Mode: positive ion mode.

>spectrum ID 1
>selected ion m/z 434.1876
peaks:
434.1859|1000 C17H32N5O4S2+ (precursor)
169.0958|419 C8H13N2O2+
201.0678|384
323.1586|192
272.1417|146
127.0846|146 C6H11N2O+
392.1761|139 C15H30N5O3S2+
306.1331|138
289.1667|112 C12H25N4O2S+
417.1602|107 C17H29N4O4S2+
416.1812|94
374.1700|91
240.1680|88 C12H22N3O2+
257.1986|83
//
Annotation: Ion C17H32N5O4S2+, likely [M+H]+ of C17H31N5O4S2; structure open. This scan alone may not settle the call. RT 25 s.

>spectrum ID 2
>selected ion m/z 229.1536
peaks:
142.0849|1000 C7H12NO2+
229.1536|716 C11H21N2O3+ (precursor)
70.0639|217 C4H8N+
100.0741|156 C5H10NO+
114.0541|125 C5H8NO2+
96.0798|86 C6H10N+
143.0883|71
114.0900|69 C6H12NO+
124.0747|52 C7H10NO+
184.1064|41
116.0694|34
149.0684|29
170.0793|29
123.0789|21
//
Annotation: [M]+ of C11H21N2O3; best candidate, uncertain: Tmap, CC(C(=O)N1CCCC1C(=O)[O-])[N+](C)(C)C. RT 20 s.
Possible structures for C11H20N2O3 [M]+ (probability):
- Tmap, CC(C(=O)N1CCCC1C(=O)[O-])[N+](C)(C)C, p=0.67
- other, p=0.33

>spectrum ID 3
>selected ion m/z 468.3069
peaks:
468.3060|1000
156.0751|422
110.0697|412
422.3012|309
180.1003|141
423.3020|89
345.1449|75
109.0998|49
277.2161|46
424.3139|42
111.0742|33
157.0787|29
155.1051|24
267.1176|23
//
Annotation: Small ions: 156.0751 C6H10N3O2+, 110.0697 C5H8N3+, 109.0998 C8H13+. Possible markers: 110.0697 (histidine immonium). Formula: undetermined. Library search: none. RT 275 s.

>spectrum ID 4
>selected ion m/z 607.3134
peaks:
359.1599|1000 C24H23O3+
482.2273|216 C31H32NO4+
360.1610|205
358.1554|198
464.2160|169
465.2245|135 C28H33O6+
483.2337|83 C28H35O7+
466.2303|72 C26H32N3O5+
331.1675|70 C23H23O2+
589.3004|69
361.1695|57 C14H25N4O7+
137.0557|53
197.0799|51
467.2377|49 C28H35O6+
//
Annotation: Ion C33H43N4O7+, likely [M+H]+ of C33H42N4O7; structure open. RT 267 s.

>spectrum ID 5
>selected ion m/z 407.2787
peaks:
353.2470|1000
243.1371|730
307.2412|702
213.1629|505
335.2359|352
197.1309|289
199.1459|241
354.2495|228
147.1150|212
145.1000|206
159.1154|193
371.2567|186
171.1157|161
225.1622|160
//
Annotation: [M+H]+ of C24H38O5; best candidate, uncertain: 3-alpha-7-beta-12-keto, CC(CCC(=O)O)C1CCC2C3C(O)CC4CC(O)CCC4(C)C3CC(=O)C12C. RT 325 s.

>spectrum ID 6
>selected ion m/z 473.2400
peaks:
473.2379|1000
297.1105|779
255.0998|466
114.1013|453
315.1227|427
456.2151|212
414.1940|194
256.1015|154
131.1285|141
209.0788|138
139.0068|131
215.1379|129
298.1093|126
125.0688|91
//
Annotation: Small ions: 131.1285 C5H15N4+, 114.1013 C5H12N3+. Candidate ion formulas, none certain: C21H37N4O6S+ (79% of fragment height). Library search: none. RT 236 s.

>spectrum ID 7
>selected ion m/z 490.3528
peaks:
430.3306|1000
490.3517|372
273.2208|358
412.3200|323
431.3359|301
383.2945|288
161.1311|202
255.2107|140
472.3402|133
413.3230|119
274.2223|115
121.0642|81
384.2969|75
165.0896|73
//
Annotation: Ion formula C29H48NO5+; adduct and structure open. This scan alone may not settle the call. RT 312 s.

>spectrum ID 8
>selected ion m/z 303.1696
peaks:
180.1011|1000 C10H14NO2+
124.0743|201 C7H10NO+
138.0902|159 C8H12NO+
120.0805|120 C8H10N+
96.0785|90
181.1063|79
121.0868|71
97.0622|65
123.0783|63
139.0066|57
101.0582|48 C5H9O2+
106.0626|47
191.1081|41
111.0425|40
//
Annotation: Best ion formula, uncertain: C17H23N2O3+. RT 237 s.

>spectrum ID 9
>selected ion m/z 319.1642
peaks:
148.0737|1000 C9H10NO+
166.0852|730 C9H12NO2+
194.0803|558 C10H12NO3+
134.0588|242 C8H8NO+
258.1100|201 C15H16NO3+
176.0688|152 C10H10NO2+
149.0807|150
190.0833|134
216.1009|122 C13H14NO2+
259.1440|102
195.0821|93
106.0650|87 C7H8N+
123.0790|87
136.0747|86 C8H10NO+
//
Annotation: Ion C17H23N2O4+, likely [M+H]+ of C17H22N2O4; structure open. RT 260 s.

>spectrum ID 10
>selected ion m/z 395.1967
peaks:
271.1185|1000 C16H17NO3+•
272.1258|384 C16H18NO3+
226.1213|130 C15H16NO+
212.1049|94 C14H14NO+
124.0750|46 C7H10NO+
120.0789|44 C8H10N+
227.1273|41
273.1265|37
395.2002|34
223.0941|30
198.0876|30
237.1074|29
209.0766|28
211.0943|26
//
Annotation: Best ion formula, uncertain: C23H27N2O4+. RT 242 s.

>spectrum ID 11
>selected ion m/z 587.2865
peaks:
299.1378|1000 C17H19N2O3+
587.2838|633 C33H39N4O6+ (precursor)
181.0835|383
300.1412|269
123.0402|260
558.0150|254
431.2773|228 C27H35N4O+
209.0762|219
197.0770|198
355.2632|173
343.1660|160 C24H23O2+
137.0558|159
237.1065|149
97.0644|140 C6H9O+
//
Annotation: Best ion formula, uncertain: C33H39N4O6+. RT 342 s.

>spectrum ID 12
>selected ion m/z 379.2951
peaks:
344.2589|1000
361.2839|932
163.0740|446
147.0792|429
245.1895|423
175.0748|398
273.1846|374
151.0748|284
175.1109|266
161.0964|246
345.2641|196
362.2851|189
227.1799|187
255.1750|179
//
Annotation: Best ion formula, uncertain: C22H39N2O3+. RT 324 s.

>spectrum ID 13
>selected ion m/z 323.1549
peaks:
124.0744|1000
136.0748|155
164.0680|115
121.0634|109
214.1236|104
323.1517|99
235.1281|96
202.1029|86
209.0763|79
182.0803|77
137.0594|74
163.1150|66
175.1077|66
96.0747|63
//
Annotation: Small ions: 136.0748 C8H10NO+. Possible markers: 136.0748 (tyrosine immonium). Formula: undetermined. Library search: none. RT 203 s.

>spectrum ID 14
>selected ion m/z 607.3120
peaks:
166.0848|1000 C9H12NO2+
148.0746|301 C9H10NO+
291.1690|277 C16H23N2O3+
273.1586|148 C16H21N2O2+
180.1013|114 C10H14NO2+
480.2110|107
452.2220|72
292.1725|68
167.0878|66
303.1698|65
482.2246|59 C26H32N3O6+
299.1410|58 C22H19O+
462.2038|57 C31H28NO3+
587.2889|44
//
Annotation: Ion C33H43N4O7+, likely [M+H]+ of C33H42N4O7; structure open. Likely class: Tetrapyrroles and derivatives. RT 316 s.

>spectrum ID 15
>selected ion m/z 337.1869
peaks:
207.0640|1000 C11H11O4+
175.0374|530 C10H7O3+
204.1003|242 C12H14NO2+
147.0429|176 C9H7O2+
307.1273|117
337.1889|109
208.0653|97
279.1532|73
119.0491|63
219.0949|52
154.0885|45
205.1017|42
235.0234|38
209.0739|38
//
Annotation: [M+H]+ of C16H24N4O4; best candidate, uncertain: Sinapoylagmatine, COc1cc(C=CC(=O)NCCCCN=C(N)N)cc(OC)c1O. RT 204 s.
Possible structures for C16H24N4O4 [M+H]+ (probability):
- Sinapoylagmatine, COc1cc(C=CC(=O)NCCCCN=C(N)N)cc(OC)c1O, p=0.63
- other, p=0.37

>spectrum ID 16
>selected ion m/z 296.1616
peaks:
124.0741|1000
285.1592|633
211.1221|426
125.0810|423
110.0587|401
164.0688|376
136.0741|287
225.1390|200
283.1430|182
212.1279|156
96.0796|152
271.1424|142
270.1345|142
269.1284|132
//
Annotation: Small ions: 96.0796 C6H10N+. Formula: undetermined. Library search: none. RT 280 s.

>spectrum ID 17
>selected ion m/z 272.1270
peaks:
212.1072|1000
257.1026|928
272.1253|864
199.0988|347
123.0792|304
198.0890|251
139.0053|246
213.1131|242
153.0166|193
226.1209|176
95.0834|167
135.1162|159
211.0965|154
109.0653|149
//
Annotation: Ion formula C16H18NO3+; adduct and structure open. This scan alone may not settle the call. RT 298 s.

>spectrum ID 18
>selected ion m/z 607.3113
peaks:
343.1651|1000 C24H23O2+
607.3112|216 C33H43N4O7+ (precursor)
344.1689|209
466.2320|95
464.2168|83 C31H30NO3+
465.2243|79 C28H33O6+
467.2441|58 C22H35N4O7+
563.2875|45
589.2970|41 C33H41N4O6+
391.1221|38
323.1433|38
325.1635|36
180.0987|34
197.0732|30
//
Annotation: Ion C33H43N4O7+, likely [M+H]+ of C33H42N4O7; structure open. Likely class: Tetrapyrroles and derivatives. RT 256 s.

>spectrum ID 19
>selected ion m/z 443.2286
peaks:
443.2275|1000 C23H31N4O5+ (precursor)
225.0900|828 C15H13O2+
114.1009|668 C5H12N3+
267.1006|407 C17H15O3+
131.1278|385 C5H15N4+
384.1816|309
285.1092|291 C17H17O4+
253.0850|204 C16H13O3+
107.0471|186 C5H5N3+•
260.1273|165 C15H18NO3+
226.0946|145
86.0946|96
123.0419|89
268.1079|82
//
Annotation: Ion C23H31N4O5+, likely [M+H]+ of C23H30N4O5; structure open. RT 235 s.

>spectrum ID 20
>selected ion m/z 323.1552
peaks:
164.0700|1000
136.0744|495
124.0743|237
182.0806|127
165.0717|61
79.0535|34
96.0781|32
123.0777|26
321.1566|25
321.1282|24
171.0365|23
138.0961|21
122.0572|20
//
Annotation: Candidate ion formulas, none certain: C11H23N4O7+ (72% of fragment height). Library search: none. RT 222 s.

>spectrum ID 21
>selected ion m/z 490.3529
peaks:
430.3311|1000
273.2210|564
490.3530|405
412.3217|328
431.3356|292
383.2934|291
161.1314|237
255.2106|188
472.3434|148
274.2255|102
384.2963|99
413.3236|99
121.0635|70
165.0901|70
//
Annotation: Ion formula C29H48NO5+; adduct and structure open. This scan alone may not settle the call. RT 314 s.

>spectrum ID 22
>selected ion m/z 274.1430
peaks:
189.0536|1000 C11H9O3+
107.0475|436 C7H7O+
123.0433|375
161.0578|337 C10H9O2+
171.0429|298 C11H7O2+
115.0533|260 C9H7+
147.0431|248 C9H7O2+
143.0472|211 C10H7O+
133.0634|143 C9H9O+
151.0976|127 C9H13NO+•
152.1060|101 C9H14NO+
274.1408|101 C16H20NO3+ (precursor)
123.0806|92
153.0172|89
//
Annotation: [M+H]+ of C16H19NO3; best candidate, uncertain: O=C(C=CC=Cc1ccc(O)c(O)c1)N1CCCCC1. RT 291 s.
Possible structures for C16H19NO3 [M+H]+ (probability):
- O=C(C=CC=Cc1ccc(O)c(O)c1)N1CCCCC1, p=0.63
- O=C(C=CC=Cc1cccc(O)c1O)N1CCCCC1 (in silico), p=0.03
- other, p=0.34

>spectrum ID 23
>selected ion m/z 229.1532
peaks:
142.0852|1000 C7H12NO2+
229.1533|699 C11H21N2O3+ (precursor)
123.0792|164
96.0799|130 C6H10N+
124.0792|126
79.0551|119
109.0634|112 C7H9O+
70.0643|100 C4H8N+
111.0430|72 C6H7O2+
84.0431|65 C4H6NO+
114.0537|61 C5H8NO2+
121.0980|61
93.0683|55 C7H9+
105.0695|52 C8H9+
//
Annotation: [M]+ of C11H21N2O3; best candidate, uncertain: Tmap, CC(C(=O)N1CCCC1C(=O)[O-])[N+](C)(C)C. This scan alone may not settle the call. RT 27 s.
Possible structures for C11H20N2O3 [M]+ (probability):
- Tmap, CC(C(=O)N1CCCC1C(=O)[O-])[N+](C)(C)C, p=0.56
- other, p=0.44

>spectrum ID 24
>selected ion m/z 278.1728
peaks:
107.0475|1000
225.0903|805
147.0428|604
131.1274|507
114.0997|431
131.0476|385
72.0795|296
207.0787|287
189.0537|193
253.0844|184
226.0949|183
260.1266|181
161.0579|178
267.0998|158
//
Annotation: Small ions: 131.1274 C5H15N4+, 72.0795 C4H10N+. Formula: undetermined. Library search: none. RT 204 s.

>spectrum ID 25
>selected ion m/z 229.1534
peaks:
142.0849|1000 C7H12NO2+
229.1532|769 C11H21N2O3+ (precursor)
70.0647|166 C4H8N+
114.0541|111 C5H8NO2+
143.0887|92
100.0742|70 C5H10NO+
114.0895|59 C6H12NO+
96.0797|56 C6H10N+
124.0748|48 C7H10NO+
123.0803|45
116.0690|39
184.1053|37
98.0575|36
126.0900|34
//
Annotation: [M]+ of C11H21N2O3; best candidate, uncertain: Tmap, CC(C(=O)N1CCCC1C(=O)[O-])[N+](C)(C)C. RT 18 s.
Possible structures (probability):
- Tmap, CC(C(=O)N1CCCC1C(=O)[O-])[N+](C)(C)C as [M]+, p=0.65
- C[N+](C)(C)CCC(=O)N1CCCC1C(=O)O as [M]+ (in silico), p=0.03
- other, p=0.32

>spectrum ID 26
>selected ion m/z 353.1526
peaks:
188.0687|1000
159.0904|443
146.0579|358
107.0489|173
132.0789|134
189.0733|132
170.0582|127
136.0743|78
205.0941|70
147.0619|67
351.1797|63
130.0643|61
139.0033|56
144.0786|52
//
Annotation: Small ions: 159.0904 C10H11N2+, 144.0786 C10H10N+, 132.0789 C9H10N+, 130.0643 C9H8N+, 107.0489 C7H7O+. Possible markers: 159.0904 (tryptophan immonium). Formula: undetermined. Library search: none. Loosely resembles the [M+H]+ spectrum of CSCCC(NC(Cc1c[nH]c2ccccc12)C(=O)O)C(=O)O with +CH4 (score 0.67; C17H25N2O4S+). RT 271 s.

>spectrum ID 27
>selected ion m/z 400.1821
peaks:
238.1289|1000
152.0551|164 C5H6N5O+
239.1310|125
164.0573|68
220.1176|42 C10H14N5O+
167.0284|35
211.0944|34
//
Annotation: Best ion formula, uncertain: C16H26N5O7+. RT 130 s.

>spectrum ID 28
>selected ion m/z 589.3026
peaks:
464.2180|1000 C31H30NO3+
465.2240|786 C28H33O6+
466.2298|316
589.3022|276 C33H41N4O6+ (precursor)
348.2067|225 C24H28O2+•
421.2349|187
406.2118|181 C29H28NO+
346.1909|148 C24H26O2+•
392.1963|127 C28H26NO+
333.1835|71 C23H25O2+
447.2159|70
299.1379|69 C17H19N2O3+
405.2039|68 C26H29O4+
467.2364|65 C28H35O6+
//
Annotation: Ion C33H41N4O6+, likely [M+H]+ of C33H40N4O6; structure open. RT 309 s.
Possible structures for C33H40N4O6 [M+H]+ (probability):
- CC=C1C(=CC2=NC(=Cc3[nH]c(CC4NC(=O)C(CC)=C4C)c(C)c3CCC(=O)O)C(CCC(=O)O)=C2C)NC(=O)C1C (in silico), p=0.13
- other, p=0.87

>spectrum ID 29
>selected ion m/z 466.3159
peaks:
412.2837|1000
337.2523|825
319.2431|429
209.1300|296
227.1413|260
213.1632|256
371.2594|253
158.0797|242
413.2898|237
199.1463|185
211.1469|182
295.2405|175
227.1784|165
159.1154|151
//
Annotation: [M+H]+ of C26H43NO6, probably glycocholic acid, CC(CCC(=O)NCC(=O)O)C1CCC2C3C(O)CC4CC(O)CCC4(C)C3CC(O)C12C. RT 319 s.

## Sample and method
Source given for the study: Homo sapiens
MS platform: maXis
Sample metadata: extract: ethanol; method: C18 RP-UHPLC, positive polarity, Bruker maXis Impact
Project: CIAO C18-LC-MS/MS Positive Polarity
Repository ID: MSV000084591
